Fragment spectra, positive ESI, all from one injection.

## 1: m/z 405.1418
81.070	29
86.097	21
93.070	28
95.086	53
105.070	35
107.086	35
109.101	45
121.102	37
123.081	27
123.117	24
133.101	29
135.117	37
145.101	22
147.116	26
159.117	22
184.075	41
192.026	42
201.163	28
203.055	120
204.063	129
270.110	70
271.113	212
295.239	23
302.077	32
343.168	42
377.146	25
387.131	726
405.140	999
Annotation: Mass differences fit H2O to 387.131. Small ions: 121.102 C9H13+, 109.101 C8H13+, 95.086 C7H11+. No formula scored well. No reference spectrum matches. Observed at 13.1 min.

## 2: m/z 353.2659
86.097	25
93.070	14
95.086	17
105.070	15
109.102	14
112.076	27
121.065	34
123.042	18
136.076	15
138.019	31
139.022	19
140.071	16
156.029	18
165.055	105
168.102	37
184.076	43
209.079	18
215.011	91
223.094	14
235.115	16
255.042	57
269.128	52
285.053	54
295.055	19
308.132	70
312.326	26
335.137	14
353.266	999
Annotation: Small ions: 121.065 C8H9O+, 112.076 C6H10NO+, 86.097 C5H12N+. Possible markers: 86.097 (leucine or isoleucine immonium). No formula scored well. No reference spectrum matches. Observed at 12.9 min.

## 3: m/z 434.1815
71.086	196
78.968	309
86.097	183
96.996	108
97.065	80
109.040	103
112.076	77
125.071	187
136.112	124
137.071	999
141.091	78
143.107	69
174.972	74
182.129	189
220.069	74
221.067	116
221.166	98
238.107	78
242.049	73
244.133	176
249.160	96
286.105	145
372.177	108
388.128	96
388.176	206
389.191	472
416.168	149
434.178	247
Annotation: Mass differences fit CH2O2 to 388.176. Small ions: 137.071 C7H9N2O+, 125.071 C6H9N2O+, 86.097 C5H12N+. Possible markers: 86.097 (leucine or isoleucine immonium). No formula scored well. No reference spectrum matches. Observed at 13.0 min.

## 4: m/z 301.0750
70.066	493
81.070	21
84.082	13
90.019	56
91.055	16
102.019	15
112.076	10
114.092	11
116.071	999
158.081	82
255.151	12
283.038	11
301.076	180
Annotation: Small ions: 70.066 C4H8N+. Possible markers: 70.066 (proline immonium). Formula candidates: C8H14N4NaO7+ 0.15. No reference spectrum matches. Observed at 13.1 min.

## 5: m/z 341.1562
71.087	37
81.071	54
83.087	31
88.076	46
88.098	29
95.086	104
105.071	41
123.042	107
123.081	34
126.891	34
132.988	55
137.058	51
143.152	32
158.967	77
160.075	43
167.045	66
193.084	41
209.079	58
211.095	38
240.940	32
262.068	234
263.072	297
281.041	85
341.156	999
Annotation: Tentative composition C15H26NaO7+. A better scan would help confirm this. Observed at 13.1 min.

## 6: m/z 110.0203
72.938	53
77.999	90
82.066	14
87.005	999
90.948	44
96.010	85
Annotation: Probably not a sample metabolite as such: magnesium adduct ion, MgC2H4N3O+. A better scan would help confirm this. Observed at 13.1 min.

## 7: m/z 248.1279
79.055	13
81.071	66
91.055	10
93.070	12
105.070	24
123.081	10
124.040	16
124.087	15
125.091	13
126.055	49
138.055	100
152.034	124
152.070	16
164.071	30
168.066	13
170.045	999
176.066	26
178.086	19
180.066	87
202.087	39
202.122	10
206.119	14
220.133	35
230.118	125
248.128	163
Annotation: Mass differences fit H2O to 230.118. Ion formula C14H18NO3+; adduct and structure open. Much of the strong signal is not assigned to this ion. Observed at 13.1 min.

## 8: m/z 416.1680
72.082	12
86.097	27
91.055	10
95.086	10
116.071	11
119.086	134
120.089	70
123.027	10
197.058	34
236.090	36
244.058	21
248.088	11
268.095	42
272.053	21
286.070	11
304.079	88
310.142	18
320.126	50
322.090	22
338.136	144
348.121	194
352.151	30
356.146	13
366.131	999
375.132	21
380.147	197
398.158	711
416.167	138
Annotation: Mass differences fit H2O to 398.158, 2 H2O to 380.147. Tentative composition C20H27NNaO7+. Observed at 13.0 min.

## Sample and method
MS platform: Q Exactive
Medium: SY
Run type: medium control
Extract: PBS
Data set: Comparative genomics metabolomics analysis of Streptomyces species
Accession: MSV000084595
